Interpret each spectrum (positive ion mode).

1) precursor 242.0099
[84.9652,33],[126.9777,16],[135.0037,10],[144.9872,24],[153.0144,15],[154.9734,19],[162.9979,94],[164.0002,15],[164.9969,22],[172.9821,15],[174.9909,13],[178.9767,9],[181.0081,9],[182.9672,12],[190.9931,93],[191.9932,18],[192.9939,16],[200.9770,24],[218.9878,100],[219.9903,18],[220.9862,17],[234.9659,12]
Likely inorganic or metal-containing ion. Confidence 0.80. Observed at 0.3 min.

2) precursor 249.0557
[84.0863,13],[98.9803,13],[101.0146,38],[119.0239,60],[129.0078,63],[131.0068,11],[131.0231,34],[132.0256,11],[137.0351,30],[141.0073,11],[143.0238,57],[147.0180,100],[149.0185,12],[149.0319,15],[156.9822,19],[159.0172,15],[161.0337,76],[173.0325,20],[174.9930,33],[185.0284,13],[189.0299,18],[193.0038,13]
Formula candidates: C8H13N2O5S+, score 0.22. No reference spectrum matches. Observed at 0.4 min.

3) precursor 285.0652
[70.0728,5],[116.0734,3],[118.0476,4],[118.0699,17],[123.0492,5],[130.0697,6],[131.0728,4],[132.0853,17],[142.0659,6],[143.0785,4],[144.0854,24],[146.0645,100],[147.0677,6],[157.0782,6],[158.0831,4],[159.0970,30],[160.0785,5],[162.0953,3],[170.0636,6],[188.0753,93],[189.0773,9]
Tentative composition C11H14N2O5P+. Some main peaks are unassigned, so the spectrum may be mixed. Observed at 1.1 min.

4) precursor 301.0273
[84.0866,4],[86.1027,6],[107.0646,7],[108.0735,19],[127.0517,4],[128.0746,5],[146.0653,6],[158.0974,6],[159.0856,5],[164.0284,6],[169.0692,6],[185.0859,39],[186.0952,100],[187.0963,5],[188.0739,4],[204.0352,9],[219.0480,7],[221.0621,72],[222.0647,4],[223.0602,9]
Mass differences fit HPO3 to 221.0621. No formula scored well. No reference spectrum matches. Observed at 1.6 min.

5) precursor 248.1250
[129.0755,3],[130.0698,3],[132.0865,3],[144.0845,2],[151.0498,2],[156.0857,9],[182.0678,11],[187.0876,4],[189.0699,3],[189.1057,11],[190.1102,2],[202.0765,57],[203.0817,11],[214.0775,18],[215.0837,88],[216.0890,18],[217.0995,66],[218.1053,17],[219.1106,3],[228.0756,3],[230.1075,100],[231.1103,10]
Likely metal adduct ion. Confidence 0.51. Observed at 2.7 min.

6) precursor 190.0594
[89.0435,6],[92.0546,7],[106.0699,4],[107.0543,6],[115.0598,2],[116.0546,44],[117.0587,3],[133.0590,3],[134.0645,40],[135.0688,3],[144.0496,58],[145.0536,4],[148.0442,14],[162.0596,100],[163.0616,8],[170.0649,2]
Likely aluminium adduct ion: AlC10H11O2+. Confidence 0.58. Observed at 2.8 min.

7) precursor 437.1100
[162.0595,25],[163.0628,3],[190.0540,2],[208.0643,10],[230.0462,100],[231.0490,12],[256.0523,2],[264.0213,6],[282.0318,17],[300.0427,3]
No formula scored well. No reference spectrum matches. Observed at 2.8 min.

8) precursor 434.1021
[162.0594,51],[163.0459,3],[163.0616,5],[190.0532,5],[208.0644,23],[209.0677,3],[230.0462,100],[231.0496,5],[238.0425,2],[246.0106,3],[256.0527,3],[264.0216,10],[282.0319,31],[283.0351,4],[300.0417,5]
Formula candidates: C19H20N3O7S+, score 0.13. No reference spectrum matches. Observed at 2.8 min.

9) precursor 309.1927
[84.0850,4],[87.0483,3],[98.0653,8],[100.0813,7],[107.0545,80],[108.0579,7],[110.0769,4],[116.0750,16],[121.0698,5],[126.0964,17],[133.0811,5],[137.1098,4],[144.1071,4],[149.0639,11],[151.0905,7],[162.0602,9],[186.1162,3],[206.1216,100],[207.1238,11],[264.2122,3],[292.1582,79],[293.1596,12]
Tentative composition C15H25N4O3+. This scan alone may not settle the call. Some main peaks are unassigned, so the spectrum may be mixed. Observed at 2.9 min.

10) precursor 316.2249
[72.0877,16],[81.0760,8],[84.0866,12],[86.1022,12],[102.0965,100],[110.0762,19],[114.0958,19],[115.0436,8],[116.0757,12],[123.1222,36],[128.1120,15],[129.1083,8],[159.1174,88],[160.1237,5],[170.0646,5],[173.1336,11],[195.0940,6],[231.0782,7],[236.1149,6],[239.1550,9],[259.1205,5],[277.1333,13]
Tentative composition C15H30N3O4+. This scan alone may not settle the call. Some main peaks are unassigned, so the spectrum may be mixed. Observed at 3.0 min.

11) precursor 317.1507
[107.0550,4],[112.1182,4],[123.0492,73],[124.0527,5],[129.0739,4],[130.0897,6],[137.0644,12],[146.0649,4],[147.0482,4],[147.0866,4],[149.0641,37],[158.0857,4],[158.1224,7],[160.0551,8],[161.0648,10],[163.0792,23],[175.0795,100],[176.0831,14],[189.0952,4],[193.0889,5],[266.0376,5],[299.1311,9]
Tentative composition C15H22N2NaO4+. Another ion of the same compound would help confirm this. Some main peaks are unassigned, so the spectrum may be mixed. Observed at 3.2 min.

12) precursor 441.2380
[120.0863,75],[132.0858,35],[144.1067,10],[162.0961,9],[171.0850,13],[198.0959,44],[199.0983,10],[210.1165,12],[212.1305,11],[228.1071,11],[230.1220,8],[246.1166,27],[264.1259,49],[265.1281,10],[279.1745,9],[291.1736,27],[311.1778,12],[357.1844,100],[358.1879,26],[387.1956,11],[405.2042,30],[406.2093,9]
Tentative composition C25H33N2O5+. Another ion of the same compound would help confirm this. Confidence 0.70. Observed at 3.2 min.
Peak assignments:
- 212.1305 C11H18NO3+
- 264.1259 C14H18NO4+
- 311.1778 C19H23N2O2+
- 387.1956 C21H27N2O5+

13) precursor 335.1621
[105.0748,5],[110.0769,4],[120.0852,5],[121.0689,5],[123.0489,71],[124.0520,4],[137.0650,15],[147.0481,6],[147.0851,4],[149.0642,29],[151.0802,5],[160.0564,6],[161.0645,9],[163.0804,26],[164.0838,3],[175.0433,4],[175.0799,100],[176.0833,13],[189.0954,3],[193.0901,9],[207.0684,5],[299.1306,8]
Tentative composition C17H23N2O5+. Another ion of the same compound would help confirm this. Some main peaks are unassigned, so the spectrum may be mixed. Observed at 3.2 min.

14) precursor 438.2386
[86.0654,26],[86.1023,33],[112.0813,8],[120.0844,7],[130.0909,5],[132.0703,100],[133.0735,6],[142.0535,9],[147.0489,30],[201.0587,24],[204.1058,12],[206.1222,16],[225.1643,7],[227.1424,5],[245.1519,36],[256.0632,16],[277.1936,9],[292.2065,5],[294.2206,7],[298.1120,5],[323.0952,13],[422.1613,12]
[M+H]+ of C25H31N3O4; best candidate, uncertain: Dicoumaroyl Spermidine, O=C(C=Cc1ccc(O)cc1)NCCCCNCCCNC(=O)C=Cc1ccc(O)cc1. This scan alone may not settle the call. Confidence 0.66. Observed at 3.6 min.
Candidates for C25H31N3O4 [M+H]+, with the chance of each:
- Dicoumaroyl Spermidine, O=C(C=Cc1ccc(O)cc1)NCCCCNCCCNC(=O)C=Cc1ccc(O)cc1, p=0.66
- O=C1CC(c2ccc(O)cc2)NCCCN(C(=O)C=Cc2ccc(O)cc2)CCCCN1, p=0.05
- other, p=0.29
Peak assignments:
- 225.1643 C17H21+
- 245.1519 C11H21N2O4+
- 256.0632 C14H10NO4+
- 277.1936 C16H25N2O2+
- 298.1120 C17H16NO4+

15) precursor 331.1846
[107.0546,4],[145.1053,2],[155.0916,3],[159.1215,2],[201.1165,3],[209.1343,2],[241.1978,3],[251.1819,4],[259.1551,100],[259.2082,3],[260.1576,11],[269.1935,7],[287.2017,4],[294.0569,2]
Formula candidates: C19H27N2OS+, score 0.10. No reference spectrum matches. Observed at 3.8 min.

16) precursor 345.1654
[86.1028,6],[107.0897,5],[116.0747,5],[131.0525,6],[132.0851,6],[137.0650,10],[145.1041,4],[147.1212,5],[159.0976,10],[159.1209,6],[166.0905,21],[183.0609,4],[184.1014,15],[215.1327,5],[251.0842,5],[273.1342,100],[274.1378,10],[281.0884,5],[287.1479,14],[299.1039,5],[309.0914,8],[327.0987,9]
Formula candidates: C19H25N2O2S+, score 0.29. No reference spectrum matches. Observed at 3.9 min.

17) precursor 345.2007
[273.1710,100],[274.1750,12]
Formula candidates: C20H29N2OS+, score 0.47. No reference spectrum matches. Observed at 4.1 min.

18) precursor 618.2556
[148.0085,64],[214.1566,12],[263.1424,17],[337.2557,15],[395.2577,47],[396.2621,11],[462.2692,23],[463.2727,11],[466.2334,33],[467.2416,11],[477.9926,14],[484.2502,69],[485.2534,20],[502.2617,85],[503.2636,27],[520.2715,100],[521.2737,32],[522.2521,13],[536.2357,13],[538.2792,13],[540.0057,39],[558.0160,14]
Tentative composition C26H46NNaO10PS+. Observed at 4.3 min.

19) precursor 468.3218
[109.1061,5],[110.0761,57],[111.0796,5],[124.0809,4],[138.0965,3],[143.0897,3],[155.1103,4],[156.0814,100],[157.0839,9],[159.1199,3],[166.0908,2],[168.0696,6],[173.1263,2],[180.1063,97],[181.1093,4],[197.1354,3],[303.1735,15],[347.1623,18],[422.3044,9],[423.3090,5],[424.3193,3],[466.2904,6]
Tentative composition C28H42N3O3+. This scan alone may not settle the call. Observed at 4.3 min.

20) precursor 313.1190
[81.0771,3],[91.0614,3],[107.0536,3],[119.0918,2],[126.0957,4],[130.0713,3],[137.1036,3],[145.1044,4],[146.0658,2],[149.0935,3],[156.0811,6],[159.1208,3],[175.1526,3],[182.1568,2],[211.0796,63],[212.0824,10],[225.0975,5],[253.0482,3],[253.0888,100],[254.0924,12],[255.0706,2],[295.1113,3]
Formula candidates: C9H21N4O6S+, score 0.09. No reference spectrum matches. Observed at 4.4 min.

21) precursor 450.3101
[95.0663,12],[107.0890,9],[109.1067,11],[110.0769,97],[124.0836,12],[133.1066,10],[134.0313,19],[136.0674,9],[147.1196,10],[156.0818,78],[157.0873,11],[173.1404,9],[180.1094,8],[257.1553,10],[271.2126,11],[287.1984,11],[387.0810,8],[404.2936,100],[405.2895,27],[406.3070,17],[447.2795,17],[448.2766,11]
Mass differences fit CH3NO to 405.2895. Fragments with one fitting formula: 156.0818 C11H10N+. No formula scored well. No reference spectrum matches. Observed at 4.5 min.

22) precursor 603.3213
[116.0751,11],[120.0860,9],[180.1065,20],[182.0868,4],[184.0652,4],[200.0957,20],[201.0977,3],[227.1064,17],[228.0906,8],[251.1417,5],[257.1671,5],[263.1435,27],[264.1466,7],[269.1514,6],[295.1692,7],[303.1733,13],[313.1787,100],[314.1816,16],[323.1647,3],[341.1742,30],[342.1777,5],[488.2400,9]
C34H43N4O6+; most likely C34H42N4O6 as [M+H]+. No structure assigned. This scan alone may not settle the call. Confidence 0.75. Observed at 4.6 min.
Peak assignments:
- 251.1417 C13H19N2O3+
- 257.1671 C16H21N2O+
- 263.1435 C19H19O+
- 269.1514 C13H21N2O4+
- 313.1787 C15H25N2O5+
- 488.2400 C32H30N3O2+

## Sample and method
Species: Mus musculus
Mass spectrometer: impact
Preparation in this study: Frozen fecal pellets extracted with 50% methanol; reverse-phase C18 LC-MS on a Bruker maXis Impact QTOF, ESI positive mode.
Health: Chagas disease (infected)
Treatment: Trypanosoma cruzi infection (CL+Luc)
Time: day 64 post-infection
Extract: 50% methanol
Material: feces
Latitude and longitude as deposited: 32.84 N, 117.26 W
Method: LC-MS C18 positive ESI, maXis Impact
Infection phase: post
